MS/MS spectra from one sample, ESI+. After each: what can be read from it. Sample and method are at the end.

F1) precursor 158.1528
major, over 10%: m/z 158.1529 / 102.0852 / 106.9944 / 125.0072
Ion formula probably C9H20NO+. Retention time: 2.4 min.

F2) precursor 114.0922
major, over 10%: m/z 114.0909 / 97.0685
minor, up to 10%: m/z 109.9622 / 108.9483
Ion formula probably C6H12NO+. This ion alone may not settle the call. Retention time: 0.9 min.

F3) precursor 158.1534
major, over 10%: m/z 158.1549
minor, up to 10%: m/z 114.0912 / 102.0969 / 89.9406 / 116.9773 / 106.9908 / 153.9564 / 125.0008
C9H20NO+; most likely C9H19NO as [M+H]+. No structure assigned. Retention time: 1.2 min.

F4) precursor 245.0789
major, over 10%: m/z 203.0314 [C9H8NaO4+ (loss of C3H6)] / 163.0174 / 169.0853 [C9H13O3+ (loss of C3HNaO)]
minor, up to 10%: m/z 223.9191 / 209.1941 / 209.1125
Ion formula probably C12H14NaO4+. This ion alone may not settle the call. Estimated probability 0.68. Retention time: 4.2 min.

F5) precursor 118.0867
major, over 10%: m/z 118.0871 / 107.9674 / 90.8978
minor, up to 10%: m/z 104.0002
Ion formula probably C5H12NO2+. Retention time: 4.1 min.

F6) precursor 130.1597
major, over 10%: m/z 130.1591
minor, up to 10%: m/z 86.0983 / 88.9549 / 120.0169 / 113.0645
Ion formula probably C8H20N+. Retention time: 2.9 min.

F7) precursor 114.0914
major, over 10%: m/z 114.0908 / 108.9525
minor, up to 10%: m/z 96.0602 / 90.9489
Ion formula probably C6H12NO+. Retention time: 1.8 min.

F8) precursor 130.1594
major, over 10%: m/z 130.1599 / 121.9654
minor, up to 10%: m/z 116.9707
The ion is C8H20N+. A better scan would help confirm this. Retention time: 9.8 min.

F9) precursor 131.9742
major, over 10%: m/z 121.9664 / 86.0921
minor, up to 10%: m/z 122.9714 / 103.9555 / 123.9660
Reads as inorganic or metal-containing ion. Estimated probability 0.80. Retention time: 6.6 min.

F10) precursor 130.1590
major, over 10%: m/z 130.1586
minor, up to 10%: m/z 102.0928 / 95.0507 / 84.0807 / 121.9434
Ion formula probably C8H20N+. Retention time: 4.6 min.

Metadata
Acquired on: maXis
Run type: blank
Data set: Staphylococcus healthy skin isolates
Accession: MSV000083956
